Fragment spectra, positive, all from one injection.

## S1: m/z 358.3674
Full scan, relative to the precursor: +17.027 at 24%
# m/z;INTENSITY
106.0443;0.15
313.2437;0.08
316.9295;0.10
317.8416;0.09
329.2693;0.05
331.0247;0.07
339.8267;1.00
Best ion formula, uncertain: C22H48NO2+. Much of the strong signal is not assigned to this ion. Eluted at 1126 s. Energy setting: 35.

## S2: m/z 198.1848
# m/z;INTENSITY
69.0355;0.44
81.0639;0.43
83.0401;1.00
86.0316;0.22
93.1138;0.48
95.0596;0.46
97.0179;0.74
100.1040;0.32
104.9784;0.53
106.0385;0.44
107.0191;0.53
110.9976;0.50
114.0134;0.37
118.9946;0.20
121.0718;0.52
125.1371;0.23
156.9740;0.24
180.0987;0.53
Best ion formula, uncertain: C12H24NO+. Much of the strong signal is not assigned to this ion. The spectrum may be mixed. Eluted at 1128 s. Energy setting: 35.

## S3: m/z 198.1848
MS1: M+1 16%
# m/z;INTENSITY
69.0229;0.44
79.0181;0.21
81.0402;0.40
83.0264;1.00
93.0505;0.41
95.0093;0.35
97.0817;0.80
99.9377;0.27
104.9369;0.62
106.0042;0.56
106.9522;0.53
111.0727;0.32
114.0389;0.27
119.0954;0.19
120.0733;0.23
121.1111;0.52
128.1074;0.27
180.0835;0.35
Best ion formula, uncertain: C12H24NO+. This scan alone may not settle the call. Much of the strong signal is not assigned to this ion. Eluted at 1133 s. Energy setting: 35.

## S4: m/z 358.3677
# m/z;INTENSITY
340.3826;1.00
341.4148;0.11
Best ion formula, uncertain: C22H48NO2+. Much of the strong signal is not assigned to this ion. Eluted at 1136 s. Energy setting: 35.

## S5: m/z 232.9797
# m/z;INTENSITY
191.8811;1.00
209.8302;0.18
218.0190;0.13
Reads as inorganic or metal-containing ion. This scan alone may not settle the call. Estimated probability 0.78. Eluted at 1142 s. Energy setting: 35.

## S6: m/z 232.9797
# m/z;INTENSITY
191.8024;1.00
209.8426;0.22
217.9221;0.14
Reads as inorganic or metal-containing ion. Estimated probability 0.80. Eluted at 1144 s. Energy setting: 35.

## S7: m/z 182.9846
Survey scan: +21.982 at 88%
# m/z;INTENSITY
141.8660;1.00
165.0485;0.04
Reads as inorganic or metal-containing ion. This scan alone may not settle the call. Estimated probability 0.78. Eluted at 1149 s. Energy setting: 35.

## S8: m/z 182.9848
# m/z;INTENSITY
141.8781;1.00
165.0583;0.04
Reads as inorganic or metal-containing ion. This scan alone may not settle the call. Estimated probability 0.78. The spectrum may be mixed. Eluted at 1152 s. Energy setting: 35.

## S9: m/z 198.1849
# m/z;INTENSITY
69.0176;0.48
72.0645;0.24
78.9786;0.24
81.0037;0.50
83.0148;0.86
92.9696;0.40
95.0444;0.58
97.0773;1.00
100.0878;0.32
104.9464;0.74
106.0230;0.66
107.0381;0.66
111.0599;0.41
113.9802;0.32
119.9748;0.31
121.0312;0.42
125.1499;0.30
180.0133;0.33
Best ion formula, uncertain: C12H24NO+. Much of the strong signal is not assigned to this ion. The spectrum may be mixed. Eluted at 1154 s. Energy setting: 35.

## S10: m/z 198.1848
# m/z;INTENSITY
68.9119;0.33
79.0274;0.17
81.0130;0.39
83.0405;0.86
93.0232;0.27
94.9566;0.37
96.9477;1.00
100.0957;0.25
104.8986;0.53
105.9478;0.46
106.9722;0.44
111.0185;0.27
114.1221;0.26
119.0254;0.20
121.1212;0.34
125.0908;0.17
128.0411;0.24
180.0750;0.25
Best ion formula, uncertain: C12H24NO+. Much of the strong signal is not assigned to this ion. Eluted at 1158 s. Energy setting: 35.

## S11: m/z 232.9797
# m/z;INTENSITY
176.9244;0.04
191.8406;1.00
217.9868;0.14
Reads as inorganic or metal-containing ion. Estimated probability 0.80. Eluted at 1165 s. Energy setting: 35.

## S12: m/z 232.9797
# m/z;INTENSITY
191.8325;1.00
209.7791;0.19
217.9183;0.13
Reads as inorganic or metal-containing ion. This scan alone may not settle the call. Estimated probability 0.78. Eluted at 1170 s. Energy setting: 35.

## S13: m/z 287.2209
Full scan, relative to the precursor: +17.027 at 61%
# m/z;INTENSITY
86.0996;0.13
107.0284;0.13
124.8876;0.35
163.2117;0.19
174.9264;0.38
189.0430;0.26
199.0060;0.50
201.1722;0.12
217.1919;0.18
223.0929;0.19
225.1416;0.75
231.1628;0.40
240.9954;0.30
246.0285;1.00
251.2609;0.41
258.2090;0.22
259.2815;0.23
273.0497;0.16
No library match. No formula scored well. Eluted at 1173 s. Energy setting: 35.

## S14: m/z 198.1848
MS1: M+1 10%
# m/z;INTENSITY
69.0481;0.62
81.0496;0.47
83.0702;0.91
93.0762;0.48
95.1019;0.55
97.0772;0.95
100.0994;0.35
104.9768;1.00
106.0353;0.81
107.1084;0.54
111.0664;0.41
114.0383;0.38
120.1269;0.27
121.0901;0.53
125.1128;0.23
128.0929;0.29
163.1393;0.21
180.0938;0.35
Best ion formula, uncertain: C12H24NO+. Much of the strong signal is not assigned to this ion. Eluted at 1184 s. Energy setting: 35.

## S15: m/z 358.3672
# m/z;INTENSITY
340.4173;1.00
Best ion formula, uncertain: C22H48NO2+. Much of the strong signal is not assigned to this ion. Eluted at 1186 s. Energy setting: 35.

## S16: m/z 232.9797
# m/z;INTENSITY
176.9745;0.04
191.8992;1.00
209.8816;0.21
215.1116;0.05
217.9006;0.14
Reads as inorganic or metal-containing ion. This scan alone may not settle the call. Estimated probability 0.78. The spectrum may be mixed. Eluted at 1191 s. Energy setting: 35.

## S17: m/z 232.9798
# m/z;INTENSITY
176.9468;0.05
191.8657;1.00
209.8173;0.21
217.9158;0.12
Reads as inorganic or metal-containing ion. This scan alone may not settle the call. Estimated probability 0.78. Eluted at 1196 s. Energy setting: 35.

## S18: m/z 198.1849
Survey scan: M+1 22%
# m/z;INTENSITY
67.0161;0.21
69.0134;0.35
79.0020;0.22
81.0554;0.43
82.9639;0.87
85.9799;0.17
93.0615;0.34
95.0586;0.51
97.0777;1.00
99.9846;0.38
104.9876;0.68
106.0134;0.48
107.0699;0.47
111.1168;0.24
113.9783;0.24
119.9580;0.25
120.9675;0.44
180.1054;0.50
Best ion formula, uncertain: C12H24NO+. This scan alone may not settle the call. Much of the strong signal is not assigned to this ion. Eluted at 1208 s. Energy setting: 35.

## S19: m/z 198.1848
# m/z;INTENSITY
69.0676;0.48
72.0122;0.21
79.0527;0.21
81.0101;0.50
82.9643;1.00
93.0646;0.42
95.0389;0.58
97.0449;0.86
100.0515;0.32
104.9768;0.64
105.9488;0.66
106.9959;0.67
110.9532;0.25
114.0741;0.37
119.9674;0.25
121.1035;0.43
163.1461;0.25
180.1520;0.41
Best ion formula, uncertain: C12H24NO+. Much of the strong signal is not assigned to this ion. Eluted at 1210 s. Energy setting: 35.

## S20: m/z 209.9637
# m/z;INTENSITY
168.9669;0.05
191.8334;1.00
Reads as inorganic or metal-containing ion. Estimated probability 0.65. Eluted at 1216 s. Energy setting: 35.

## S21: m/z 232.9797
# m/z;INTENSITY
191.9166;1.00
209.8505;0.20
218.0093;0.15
Reads as inorganic or metal-containing ion. Estimated probability 0.65. Eluted at 1220 s. Energy setting: 35.

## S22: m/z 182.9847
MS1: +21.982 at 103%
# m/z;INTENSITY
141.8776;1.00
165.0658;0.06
Reads as inorganic or metal-containing ion. Estimated probability 0.65. Eluted at 1225 s. Energy setting: 35.

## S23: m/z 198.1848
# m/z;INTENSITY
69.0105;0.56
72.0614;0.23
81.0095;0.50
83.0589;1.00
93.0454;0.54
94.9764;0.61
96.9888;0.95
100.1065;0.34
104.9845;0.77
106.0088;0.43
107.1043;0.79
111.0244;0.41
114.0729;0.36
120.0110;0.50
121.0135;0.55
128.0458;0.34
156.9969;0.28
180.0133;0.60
Best ion formula, uncertain: C12H24NO+. Much of the strong signal is not assigned to this ion. Eluted at 1232 s. Energy setting: 35.

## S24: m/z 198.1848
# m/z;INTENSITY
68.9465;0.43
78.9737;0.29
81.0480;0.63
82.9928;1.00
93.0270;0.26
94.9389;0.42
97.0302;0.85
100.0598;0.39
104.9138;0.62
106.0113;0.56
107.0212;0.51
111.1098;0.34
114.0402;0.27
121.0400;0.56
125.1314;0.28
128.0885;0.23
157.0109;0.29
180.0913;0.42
Best ion formula, uncertain: C12H24NO+. Much of the strong signal is not assigned to this ion. The spectrum may be mixed. Eluted at 1236 s. Energy setting: 35.

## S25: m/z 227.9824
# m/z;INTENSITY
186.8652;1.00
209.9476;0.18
Reads as inorganic or metal-containing ion. Estimated probability 0.65. Eluted at 1242 s. Energy setting: 35.

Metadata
MS platform: LTQ-FT (Thermo Fisher Scientific)
Sample: blank or medium control
Dataset: LC-MS analysis of parsley
